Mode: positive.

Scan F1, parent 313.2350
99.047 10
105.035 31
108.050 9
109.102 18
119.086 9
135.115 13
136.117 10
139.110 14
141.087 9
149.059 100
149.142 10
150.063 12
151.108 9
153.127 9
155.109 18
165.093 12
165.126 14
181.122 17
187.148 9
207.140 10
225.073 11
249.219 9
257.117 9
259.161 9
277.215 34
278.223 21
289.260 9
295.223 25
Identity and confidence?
Best ion formula, uncertain: C18H33O4+. This scan alone may not settle the call. Retention 4.1 min.
Annotated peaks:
- m/z 105.035 C7H5O+
- m/z 109.102 C8H13+
- m/z 119.086 C9H11+
- m/z 135.115 C10H15+
- m/z 139.110 C9H15O+
- m/z 149.059 C9H9O2+
- m/z 153.127 C10H17O+
- m/z 165.126 C11H17O+
- m/z 181.122 C11H17O2+
- m/z 249.219 C17H29O+
- m/z 277.215 C18H29O2+
- m/z 295.223 C18H31O3+

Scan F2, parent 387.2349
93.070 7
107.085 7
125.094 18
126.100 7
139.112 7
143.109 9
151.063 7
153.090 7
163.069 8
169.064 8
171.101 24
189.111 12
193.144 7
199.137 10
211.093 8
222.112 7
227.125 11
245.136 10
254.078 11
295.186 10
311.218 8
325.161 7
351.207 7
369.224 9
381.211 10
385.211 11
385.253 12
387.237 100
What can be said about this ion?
Best ion formula, uncertain: C20H35O7+. Another ion of the same compound would help confirm this. Retention 4.1 min.
Annotated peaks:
- m/z 93.070 C7H9+
- m/z 107.085 C8H11+
- m/z 125.094 C8H13O+
- m/z 139.112 C9H15O+
- m/z 153.090 C9H13O2+
- m/z 169.064 C12H9O+
- m/z 171.101 C9H15O3+
- m/z 189.111 C9H17O4+
- m/z 193.144 C9H21O4+
- m/z 211.093 C11H15O4+
- m/z 227.125 C12H19O4+
- m/z 245.136 C12H21O5+
- m/z 295.186 C17H27O4+
- m/z 311.218 C18H31O4+
- m/z 325.161 C17H25O6+
- m/z 369.224 C20H33O6+
- m/z 387.237 C20H35O7+ (precursor)

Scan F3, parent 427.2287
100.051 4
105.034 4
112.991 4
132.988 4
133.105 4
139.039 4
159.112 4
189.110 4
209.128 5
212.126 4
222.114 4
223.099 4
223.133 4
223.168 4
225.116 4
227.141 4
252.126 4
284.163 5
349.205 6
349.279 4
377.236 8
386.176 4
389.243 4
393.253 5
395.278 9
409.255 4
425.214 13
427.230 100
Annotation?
Best ion formula, uncertain: C21H34F2NaO5+. Another ion of the same compound would help confirm this. Retention 4.1 min.

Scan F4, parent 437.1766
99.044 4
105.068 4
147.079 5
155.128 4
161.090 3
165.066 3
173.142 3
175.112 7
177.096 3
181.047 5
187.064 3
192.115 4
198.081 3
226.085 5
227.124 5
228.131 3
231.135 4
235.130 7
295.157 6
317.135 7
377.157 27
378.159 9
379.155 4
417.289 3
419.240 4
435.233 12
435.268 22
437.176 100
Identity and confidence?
Best ion formula, uncertain: C20H30NaO9+. This scan alone may not settle the call. Retention 4.2 min.
Annotated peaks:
- m/z 99.044 C5H7O2+
- m/z 147.079 C10H11O+
- m/z 175.112 C12H15O+
- m/z 227.124 C10H20NaO4+
- m/z 437.176 C20H30NaO9+ (precursor)

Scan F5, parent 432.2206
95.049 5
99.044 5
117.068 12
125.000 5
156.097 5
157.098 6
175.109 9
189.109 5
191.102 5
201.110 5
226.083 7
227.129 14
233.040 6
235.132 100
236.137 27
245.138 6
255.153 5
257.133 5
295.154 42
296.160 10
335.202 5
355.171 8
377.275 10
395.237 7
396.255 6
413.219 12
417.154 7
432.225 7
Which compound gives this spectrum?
Ion C20H34NO9+, likely [M+NH4]+ of C20H30O9; structure open. This scan alone may not settle the call. Retention 4.2 min.
Annotated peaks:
- m/z 95.049 C6H7O+
- m/z 99.044 C5H7O2+
- m/z 117.068 C9H9+
- m/z 189.109 C9H17O4+
- m/z 201.110 C10H17O4+
- m/z 235.132 C14H19O3+
- m/z 245.138 C12H21O5+
- m/z 295.154 C16H23O5+
- m/z 335.202 C16H31O7+
- m/z 355.171 C18H27O7+
- m/z 432.225 C20H34NO9+ (precursor)
Possible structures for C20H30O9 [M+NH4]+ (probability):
- C=C(CCOC(C)=O)CC1CC(OC(C)=O)C(OC(C)=O)C(CCOC(C)=O)O1, p=10%
- other, p=90%

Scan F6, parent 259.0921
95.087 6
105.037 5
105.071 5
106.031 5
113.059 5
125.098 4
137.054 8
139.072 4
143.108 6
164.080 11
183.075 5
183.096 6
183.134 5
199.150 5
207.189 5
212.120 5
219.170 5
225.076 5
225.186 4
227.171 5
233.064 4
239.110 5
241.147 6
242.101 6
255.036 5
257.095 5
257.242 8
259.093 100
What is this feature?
Ion formula C13H16NaO4+; adduct and structure open. Another ion of the same compound would help confirm this. Retention 4.2 min.

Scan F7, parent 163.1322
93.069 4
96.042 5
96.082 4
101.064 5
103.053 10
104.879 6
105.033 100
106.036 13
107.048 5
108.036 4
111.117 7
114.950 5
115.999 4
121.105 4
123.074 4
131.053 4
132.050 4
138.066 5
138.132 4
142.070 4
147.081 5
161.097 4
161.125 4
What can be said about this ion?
Best ion formula, uncertain: C8H19O3+. Another ion of the same compound would help confirm this. Some main peaks are unassigned, so the spectrum may be mixed. Retention 4.2 min.

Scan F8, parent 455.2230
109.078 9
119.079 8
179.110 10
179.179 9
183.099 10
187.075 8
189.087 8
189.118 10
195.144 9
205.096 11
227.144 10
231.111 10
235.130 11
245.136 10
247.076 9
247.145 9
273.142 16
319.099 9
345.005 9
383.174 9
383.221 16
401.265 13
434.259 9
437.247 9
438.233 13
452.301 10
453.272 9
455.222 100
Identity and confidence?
Ion formula C21H36NaO9+; adduct and structure open. Another ion of the same compound would help confirm this. Retention 4.3 min.

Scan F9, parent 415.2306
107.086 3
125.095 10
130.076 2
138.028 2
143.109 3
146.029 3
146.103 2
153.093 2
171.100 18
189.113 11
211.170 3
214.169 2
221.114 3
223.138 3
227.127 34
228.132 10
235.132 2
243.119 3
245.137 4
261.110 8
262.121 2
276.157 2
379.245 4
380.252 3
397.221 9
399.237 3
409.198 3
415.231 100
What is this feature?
Best ion formula, uncertain: C21H35O8+. Retention 4.3 min.
Annotated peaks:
- m/z 107.086 C8H11+
- m/z 125.095 C8H13O+
- m/z 171.100 C9H15O3+
- m/z 189.113 C9H17O4+
- m/z 211.170 C13H23O2+
- m/z 221.114 C13H17O3+
- m/z 227.127 C12H19O4+
- m/z 235.132 C14H19O3+
- m/z 243.119 C12H19O5+
- m/z 245.137 C12H21O5+
- m/z 397.221 C21H33O7+
- m/z 415.231 C21H35O8+ (precursor)

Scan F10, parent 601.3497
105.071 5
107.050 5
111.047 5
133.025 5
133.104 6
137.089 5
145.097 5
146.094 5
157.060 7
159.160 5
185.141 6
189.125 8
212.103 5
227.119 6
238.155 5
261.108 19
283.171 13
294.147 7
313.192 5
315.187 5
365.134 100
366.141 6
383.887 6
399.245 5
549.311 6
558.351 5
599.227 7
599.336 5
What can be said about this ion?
Best ion formula, uncertain: C38H49O6+. This scan alone may not settle the call. Retention 4.3 min.
Annotated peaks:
- m/z 105.071 C8H9+
- m/z 107.050 C7H7O+
- m/z 189.125 C13H17O+
- m/z 261.108 C15H17O4+
- m/z 313.192 C24H25+
- m/z 365.134 C22H21O5+
Possible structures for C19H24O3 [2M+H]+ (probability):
- Centrolobol, Oc1ccc(CCCCC(O)CCc2ccc(O)cc2)cc1, p=30%
- other, p=70%

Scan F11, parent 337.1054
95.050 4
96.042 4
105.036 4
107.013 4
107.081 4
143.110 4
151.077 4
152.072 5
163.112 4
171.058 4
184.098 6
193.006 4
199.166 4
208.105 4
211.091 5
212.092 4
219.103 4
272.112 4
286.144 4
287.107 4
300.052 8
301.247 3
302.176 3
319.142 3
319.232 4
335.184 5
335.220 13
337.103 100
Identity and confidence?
Best ion formula, uncertain: C18H18NaO5+. Another ion of the same compound would help confirm this. Retention 4.3 min.

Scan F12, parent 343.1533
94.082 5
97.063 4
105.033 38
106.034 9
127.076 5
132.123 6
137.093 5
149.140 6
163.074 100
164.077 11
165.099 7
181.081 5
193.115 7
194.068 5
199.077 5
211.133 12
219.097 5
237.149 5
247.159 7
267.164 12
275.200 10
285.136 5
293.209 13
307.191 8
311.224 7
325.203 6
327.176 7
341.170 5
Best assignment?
[M+H]+ of C20H22O5; probably Di(propylene glycol) dibenzoate, CC(COCC(C)OC(=O)c1ccccc1)OC(=O)c1ccccc1 or a near isomer. Likely class: Benzene and substituted derivatives. Retention 4.3 min.
Annotated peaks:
- m/z 97.063 C6H9O+
- m/z 105.033 C7H5O+
- m/z 127.076 C7H11O2+
- m/z 163.074 C10H11O2+
- m/z 199.077 C13H11O2+
- m/z 211.133 C12H19O3+
Possible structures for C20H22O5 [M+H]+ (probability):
- Di(propylene glycol) dibenzoate, CC(COCC(C)OC(=O)c1ccccc1)OC(=O)c1ccccc1, p=43%
- 2-(2-benzoyloxypropoxy)propyl benzoate, CC(COC(=O)c1ccccc1)OCC(C)OC(=O)c1ccccc1, p=13%
- 3-(3-benzoyloxypropoxy)propyl benzoate, O=C(OCCCOCCCOC(=O)c1ccccc1)c1ccccc1, p=11%
- other, p=33%

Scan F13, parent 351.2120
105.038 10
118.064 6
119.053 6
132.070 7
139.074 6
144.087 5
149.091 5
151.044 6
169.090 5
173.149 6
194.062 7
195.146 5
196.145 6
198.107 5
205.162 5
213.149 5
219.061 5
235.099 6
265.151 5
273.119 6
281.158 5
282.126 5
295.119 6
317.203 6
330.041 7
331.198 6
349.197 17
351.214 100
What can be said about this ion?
Best ion formula, uncertain: C18H32NaO5+. Another ion of the same compound would help confirm this. Retention 4.4 min.

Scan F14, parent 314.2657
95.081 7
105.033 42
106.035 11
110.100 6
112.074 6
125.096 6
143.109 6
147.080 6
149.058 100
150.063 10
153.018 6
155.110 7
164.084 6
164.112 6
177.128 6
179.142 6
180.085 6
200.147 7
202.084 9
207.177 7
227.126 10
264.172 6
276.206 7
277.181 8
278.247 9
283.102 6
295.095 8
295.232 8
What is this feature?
Best ion formula, uncertain: C18H36NO3+. This scan alone may not settle the call. Retention 4.4 min.

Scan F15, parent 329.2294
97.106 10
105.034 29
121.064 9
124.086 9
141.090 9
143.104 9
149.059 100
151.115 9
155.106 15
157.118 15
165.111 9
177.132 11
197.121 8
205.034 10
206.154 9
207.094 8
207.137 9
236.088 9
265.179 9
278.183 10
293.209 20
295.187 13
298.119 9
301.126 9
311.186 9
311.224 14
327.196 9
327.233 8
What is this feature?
Best ion formula, uncertain: C18H33O5+. This scan alone may not settle the call. Retention 4.4 min.
Annotated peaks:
- m/z 105.034 C7H5O+
- m/z 121.064 C8H9O+
- m/z 141.090 C8H13O2+
- m/z 149.059 C9H9O2+
- m/z 155.106 C9H15O2+
- m/z 165.111 C7H17O4+
- m/z 265.179 C16H25O3+
- m/z 293.209 C18H29O3+
- m/z 295.187 C17H27O4+

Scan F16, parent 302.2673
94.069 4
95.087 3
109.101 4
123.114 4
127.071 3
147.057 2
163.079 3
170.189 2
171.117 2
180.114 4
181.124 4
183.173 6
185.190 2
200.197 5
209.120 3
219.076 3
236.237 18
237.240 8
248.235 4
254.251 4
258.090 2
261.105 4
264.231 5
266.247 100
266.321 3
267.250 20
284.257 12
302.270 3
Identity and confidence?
A weak lead: SPB 17:1;O3, C17H35NO3, [M+H]+. Retention 4.4 min.
Annotated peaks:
- m/z 183.173 C12H23O+
- m/z 236.237 C16H30N+
- m/z 266.247 C17H32NO+
- m/z 284.257 C17H34NO2+
- m/z 302.270 C17H36NO3+ (precursor)

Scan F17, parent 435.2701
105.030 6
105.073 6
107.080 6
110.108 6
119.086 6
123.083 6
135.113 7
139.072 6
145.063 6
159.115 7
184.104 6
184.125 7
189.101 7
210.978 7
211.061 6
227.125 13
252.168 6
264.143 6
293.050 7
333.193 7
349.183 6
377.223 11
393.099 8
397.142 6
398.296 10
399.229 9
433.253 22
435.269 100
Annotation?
Best ion formula, uncertain: C23H40NaO6+. Another ion of the same compound would help confirm this. Retention 4.5 min.

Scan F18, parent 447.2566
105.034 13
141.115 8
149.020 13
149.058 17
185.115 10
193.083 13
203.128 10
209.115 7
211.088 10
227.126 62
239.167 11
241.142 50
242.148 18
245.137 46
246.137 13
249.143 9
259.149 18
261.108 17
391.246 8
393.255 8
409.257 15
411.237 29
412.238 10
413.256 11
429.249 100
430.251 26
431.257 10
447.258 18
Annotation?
Best ion formula, uncertain: C22H39O9+. Retention 4.5 min.
Annotated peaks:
- m/z 105.034 C7H5O+
- m/z 149.058 C9H9O2+
- m/z 185.115 C10H17O3+
- m/z 193.083 C11H13O3+
- m/z 203.128 C10H19O4+
- m/z 209.115 C12H17O3+
- m/z 227.126 C12H19O4+
- m/z 241.142 C13H21O4+
- m/z 245.137 C12H21O5+
- m/z 411.237 C22H35O7+
- m/z 429.249 C22H37O8+
- m/z 447.258 C22H39O9+ (precursor)

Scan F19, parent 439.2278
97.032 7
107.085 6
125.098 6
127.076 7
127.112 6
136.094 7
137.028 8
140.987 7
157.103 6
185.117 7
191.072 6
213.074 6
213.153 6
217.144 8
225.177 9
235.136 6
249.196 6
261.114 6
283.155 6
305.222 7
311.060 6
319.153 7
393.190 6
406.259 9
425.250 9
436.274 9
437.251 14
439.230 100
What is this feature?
Best ion formula, uncertain: C21H36NaO8+. Another ion of the same compound would help confirm this. Retention 4.6 min.

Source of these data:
Species: Homo sapiens
Instrument: maXis
Preparation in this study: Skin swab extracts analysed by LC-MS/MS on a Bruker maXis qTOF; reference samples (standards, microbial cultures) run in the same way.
Material: skin swab
Dataset: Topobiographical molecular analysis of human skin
